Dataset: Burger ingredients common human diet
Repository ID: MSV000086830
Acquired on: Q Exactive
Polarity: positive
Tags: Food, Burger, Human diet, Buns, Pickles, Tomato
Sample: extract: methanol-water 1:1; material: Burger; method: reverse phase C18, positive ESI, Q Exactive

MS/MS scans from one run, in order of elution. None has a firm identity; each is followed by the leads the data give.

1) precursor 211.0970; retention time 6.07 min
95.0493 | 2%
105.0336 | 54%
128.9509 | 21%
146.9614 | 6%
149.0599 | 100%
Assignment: Fragments: 149.0599 C9H9O2+, 105.0336 C7H5O+. Likely 2-(2-Hydroxyethoxy)ethyl benzoate, O=C(OCCOCCO)c1ccccc1 (C11H14O4, [M+H]+).
Candidates for C11H14O4 [M+H]+, with the chance of each: 2-(2-Hydroxyethoxy)ethyl benzoate, O=C(OCCOCCO)c1ccccc1 (0.74) | other (0.26)

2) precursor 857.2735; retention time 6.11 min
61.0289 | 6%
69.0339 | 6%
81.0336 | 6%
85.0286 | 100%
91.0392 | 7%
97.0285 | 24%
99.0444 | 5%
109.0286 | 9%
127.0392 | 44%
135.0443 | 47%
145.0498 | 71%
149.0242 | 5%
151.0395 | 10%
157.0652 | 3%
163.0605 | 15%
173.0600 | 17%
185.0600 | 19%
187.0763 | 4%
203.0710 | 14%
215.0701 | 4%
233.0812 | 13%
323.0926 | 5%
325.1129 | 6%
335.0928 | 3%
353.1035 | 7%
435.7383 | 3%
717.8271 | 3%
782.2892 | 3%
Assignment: Peaks explained: 145.0498 C6H9O4+, 135.0443 C8H7O2+, 85.0286 C4H5O2+. [M+H]+ of C38H48O22; a weak lead is OCC1OC(OCC2OC(Oc3cc4c(cc3C3OCC5C(c6ccc7c(c6)OCO7)OCC35)OCO4)C(OC3OC(CO)C(O)C(O)C3O)C(O)C2O)C(O)C(O)C1O or something close to it.
Candidates for C38H48O22 [M+H]+, with the chance of each: OCC1OC(OCC2OC(Oc3cc4c(cc3C3OCC5C(c6ccc7c(c6)OCO7)OCC35)OCO4)C(OC3OC(CO)C(O)C(O)C3O)C(O)C2O)C(O)C(O)C1O (0.28) | OCC1OC(OCC2OC(Oc3cc4c(cc3C3OCC5C(c6ccc7c(c6)OCO7)OCC35)OCO4)C(O)C(OC3OC(CO)C(O)C(O)C3O)C2O)C(O)C(O)C1O (0.12) | OCC1OC(OCC2OC(OCC3OC(Oc4cc5c(cc4C4OCC6C(c7ccc8c(c7)OCO8)OCC46)OCO5)C(O)C(O)C3O)C(O)C(O)C2O)C(O)C(O)C1O (0.07) | other (0.53)

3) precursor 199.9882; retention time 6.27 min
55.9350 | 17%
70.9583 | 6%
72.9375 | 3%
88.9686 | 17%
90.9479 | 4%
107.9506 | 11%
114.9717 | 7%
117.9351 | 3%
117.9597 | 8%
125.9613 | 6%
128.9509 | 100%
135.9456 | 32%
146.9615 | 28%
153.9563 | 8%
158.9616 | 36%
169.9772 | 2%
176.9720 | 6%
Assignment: Reads as inorganic or metal-containing ion.

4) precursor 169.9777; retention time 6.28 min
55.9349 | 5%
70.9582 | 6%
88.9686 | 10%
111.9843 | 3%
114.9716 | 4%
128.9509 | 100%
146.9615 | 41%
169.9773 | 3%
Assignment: Reads as inorganic or metal-containing ion.

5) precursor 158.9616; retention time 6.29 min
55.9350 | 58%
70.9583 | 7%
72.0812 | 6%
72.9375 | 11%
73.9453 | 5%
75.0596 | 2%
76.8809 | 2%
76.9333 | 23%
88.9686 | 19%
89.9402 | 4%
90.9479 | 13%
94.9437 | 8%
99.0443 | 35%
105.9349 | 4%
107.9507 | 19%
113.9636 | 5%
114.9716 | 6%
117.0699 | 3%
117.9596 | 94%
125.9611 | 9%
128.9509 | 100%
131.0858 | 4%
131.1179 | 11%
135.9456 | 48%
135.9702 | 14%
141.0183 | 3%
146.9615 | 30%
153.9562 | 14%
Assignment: Reads as inorganic or metal-containing ion.

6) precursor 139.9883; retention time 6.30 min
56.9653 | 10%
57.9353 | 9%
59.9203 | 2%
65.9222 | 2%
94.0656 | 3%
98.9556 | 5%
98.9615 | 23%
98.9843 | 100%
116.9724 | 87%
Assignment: Reads as inorganic or metal-containing ion.

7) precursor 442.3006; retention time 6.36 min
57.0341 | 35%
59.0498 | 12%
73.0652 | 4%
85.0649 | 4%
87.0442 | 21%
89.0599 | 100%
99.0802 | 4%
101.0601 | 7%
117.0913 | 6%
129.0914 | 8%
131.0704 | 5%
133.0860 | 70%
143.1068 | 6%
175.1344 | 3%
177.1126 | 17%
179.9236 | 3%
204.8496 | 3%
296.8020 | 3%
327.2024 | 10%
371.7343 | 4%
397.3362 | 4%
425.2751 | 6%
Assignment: Tentative formulas, best first: C20H44NO9+, score 0.75. If right, neutral C20H40O9, [M+NH4]+. Under C20H44NO9+: assigned ions: 133.0860 C6H13O3+, 89.0599 C4H9O2+.

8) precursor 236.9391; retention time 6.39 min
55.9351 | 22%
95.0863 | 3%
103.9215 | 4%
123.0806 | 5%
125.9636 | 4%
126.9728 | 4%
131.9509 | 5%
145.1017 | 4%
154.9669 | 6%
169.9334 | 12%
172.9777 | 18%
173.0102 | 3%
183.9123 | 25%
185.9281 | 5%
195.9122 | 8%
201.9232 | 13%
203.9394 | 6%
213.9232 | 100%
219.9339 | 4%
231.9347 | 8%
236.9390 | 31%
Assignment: Reads as inorganic or metal-containing ion.

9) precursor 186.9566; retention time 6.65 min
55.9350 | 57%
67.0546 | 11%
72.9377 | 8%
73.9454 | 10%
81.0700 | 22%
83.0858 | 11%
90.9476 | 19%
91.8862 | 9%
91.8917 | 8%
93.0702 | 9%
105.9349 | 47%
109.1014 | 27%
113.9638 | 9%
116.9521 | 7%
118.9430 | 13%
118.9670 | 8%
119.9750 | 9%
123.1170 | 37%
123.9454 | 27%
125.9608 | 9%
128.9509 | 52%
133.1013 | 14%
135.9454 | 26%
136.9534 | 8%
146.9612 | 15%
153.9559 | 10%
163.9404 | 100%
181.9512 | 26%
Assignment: Reads as inorganic or metal-containing ion.

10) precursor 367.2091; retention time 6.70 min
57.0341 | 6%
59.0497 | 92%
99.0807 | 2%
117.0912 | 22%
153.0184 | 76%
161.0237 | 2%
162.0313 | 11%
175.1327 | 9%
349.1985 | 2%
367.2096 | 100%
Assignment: C18H32NaO6+; most likely C18H32O6 as [M+Na]+. No structure assigned. This scan alone may not settle the call.

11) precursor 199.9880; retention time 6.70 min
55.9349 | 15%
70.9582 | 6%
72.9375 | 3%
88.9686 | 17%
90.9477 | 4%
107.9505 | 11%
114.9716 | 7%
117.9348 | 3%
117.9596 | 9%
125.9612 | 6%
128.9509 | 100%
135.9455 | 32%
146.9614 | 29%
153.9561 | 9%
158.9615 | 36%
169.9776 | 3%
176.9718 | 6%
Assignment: Reads as inorganic or metal-containing ion.

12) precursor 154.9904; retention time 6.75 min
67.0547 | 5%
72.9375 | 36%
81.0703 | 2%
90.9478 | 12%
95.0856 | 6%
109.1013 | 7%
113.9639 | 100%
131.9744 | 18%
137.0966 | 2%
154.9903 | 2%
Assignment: Reads as inorganic or metal-containing ion.

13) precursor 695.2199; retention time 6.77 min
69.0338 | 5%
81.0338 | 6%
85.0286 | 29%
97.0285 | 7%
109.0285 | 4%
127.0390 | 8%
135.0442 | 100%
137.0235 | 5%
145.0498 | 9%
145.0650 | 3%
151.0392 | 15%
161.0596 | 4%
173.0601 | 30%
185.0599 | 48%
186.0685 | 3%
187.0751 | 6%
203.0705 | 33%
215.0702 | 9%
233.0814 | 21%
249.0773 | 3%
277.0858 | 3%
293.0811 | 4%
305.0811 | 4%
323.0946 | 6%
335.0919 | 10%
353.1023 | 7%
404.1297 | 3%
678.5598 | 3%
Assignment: Fragment formulas: 203.0705 C12H11O3+, 185.0599 C12H9O2+, 173.0601 C11H9O2+, 135.0442 C8H7O2+. [M+H]+ of C32H38O17; a weak lead is OCC1OC(OC2C(O)C(CO)OC(Oc3cc4c(cc3C3OCC5C(c6ccc7c(c6)OCO7)OCC35)OCO4)C2O)C(O)C(O)C1O or something close to it.
Candidates for C32H38O17 [M+H]+, with the chance of each: Neocuscutoside C, OCC1OC(OCC2OC(Oc3cc4c(cc3C3OCC5C(c6ccc7c(c6)OCO7)OCC35)OCO4)C(O)C(O)C2O)C(O)C(O)C1O (0.20) | Sesaminol glucosyl-(1->2)-glucoside, OCC1OC(OC2C(Oc3cc4c(cc3C3OCC5C(c6ccc7c(c6)OCO7)OCC35)OCO4)OC(CO)C(O)C2O)C(O)C(O)C1O (0.16) | OCC1OC(OC2C(CO)OC(Oc3cc4c(cc3C3OCC5C(c6ccc7c(c6)OCO7)OCC35)OCO4)C(O)C2O)C(O)C(O)C1O (0.07) | OCC1OC(OC2C(O)C(CO)OC(Oc3cc4c(cc3C3OCC5C(c6ccc7c(c6)OCO7)OCC35)OCO4)C2O)C(O)C(O)C1O (0.04) | other (0.53)

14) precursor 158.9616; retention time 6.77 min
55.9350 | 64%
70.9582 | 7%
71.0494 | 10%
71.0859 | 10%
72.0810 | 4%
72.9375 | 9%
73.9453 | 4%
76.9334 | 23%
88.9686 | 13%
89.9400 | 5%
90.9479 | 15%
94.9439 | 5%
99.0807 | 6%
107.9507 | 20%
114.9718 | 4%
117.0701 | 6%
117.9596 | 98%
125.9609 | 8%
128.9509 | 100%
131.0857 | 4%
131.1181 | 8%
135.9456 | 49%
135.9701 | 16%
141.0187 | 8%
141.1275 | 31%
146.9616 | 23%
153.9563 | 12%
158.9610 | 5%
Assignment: Reads as inorganic or metal-containing ion.

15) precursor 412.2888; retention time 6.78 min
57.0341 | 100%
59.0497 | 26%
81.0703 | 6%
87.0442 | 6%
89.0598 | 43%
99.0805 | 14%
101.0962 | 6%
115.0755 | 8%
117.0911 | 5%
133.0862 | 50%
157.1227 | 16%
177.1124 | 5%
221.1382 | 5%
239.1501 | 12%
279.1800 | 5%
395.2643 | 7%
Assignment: Fragments with one fitting formula: 157.1227 C9H17O2+, 133.0862 C6H13O3+, 89.0598 C4H9O2+, 59.0497 C3H7O+, 57.0341 C3H5O+. Possible markers: 133.0862 (polyethylene glycol unit), 89.0598 (polyethylene glycol unit).

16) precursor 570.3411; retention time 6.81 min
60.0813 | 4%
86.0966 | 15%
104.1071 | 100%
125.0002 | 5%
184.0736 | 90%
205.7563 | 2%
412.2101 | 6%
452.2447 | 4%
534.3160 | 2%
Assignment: Fragments: 412.2101 C17H35NO8P+, 184.0736 C5H15NO4P+, 125.0002 C2H6O4P+, 104.1071 C5H14NO+, 86.0966 C5H12N+. A weak lead: LPC 18:1;O3, C26H52NO10P, [M+H]+.

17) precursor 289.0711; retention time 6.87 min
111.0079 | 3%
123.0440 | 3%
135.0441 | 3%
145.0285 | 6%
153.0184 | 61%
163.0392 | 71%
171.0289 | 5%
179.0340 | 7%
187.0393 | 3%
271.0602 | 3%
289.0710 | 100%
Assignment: Fragments: 163.0392 C9H7O3+, 153.0184 C7H5O4+. [M+H]+ of C15H12O6; probably Eriodictyol, O=C1CC(c2ccc(O)c(O)c2)Oc2cc(O)cc(O)c21 or a near isomer.
Candidates for C15H12O6 [M+H]+, with the chance of each: Eriodictyol, O=C1CC(c2ccc(O)c(O)c2)Oc2cc(O)cc(O)c21 (0.47) | 2',3,4,4',6'-pentahydroxychalcone, O=C(C=Cc1ccc(O)c(O)c1)c1c(O)cc(O)cc1O (0.22) | other (0.31)

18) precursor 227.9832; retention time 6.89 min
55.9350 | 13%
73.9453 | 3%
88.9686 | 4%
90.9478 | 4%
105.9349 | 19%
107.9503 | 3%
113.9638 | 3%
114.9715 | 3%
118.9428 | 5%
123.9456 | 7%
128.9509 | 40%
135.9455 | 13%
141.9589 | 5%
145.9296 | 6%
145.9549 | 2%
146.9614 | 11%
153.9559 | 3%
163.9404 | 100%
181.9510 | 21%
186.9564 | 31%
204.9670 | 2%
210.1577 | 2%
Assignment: Reads as inorganic or metal-containing ion.

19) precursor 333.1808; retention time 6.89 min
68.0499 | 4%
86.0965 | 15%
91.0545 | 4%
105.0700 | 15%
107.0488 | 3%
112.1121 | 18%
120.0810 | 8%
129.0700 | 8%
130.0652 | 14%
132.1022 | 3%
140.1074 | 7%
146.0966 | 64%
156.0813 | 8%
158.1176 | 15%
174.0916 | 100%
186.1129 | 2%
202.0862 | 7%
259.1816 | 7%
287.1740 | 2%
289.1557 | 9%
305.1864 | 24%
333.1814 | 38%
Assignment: Neutral losses: CO to 305.1864. Ion formula probably C18H25N2O4+. This scan alone may not settle the call.
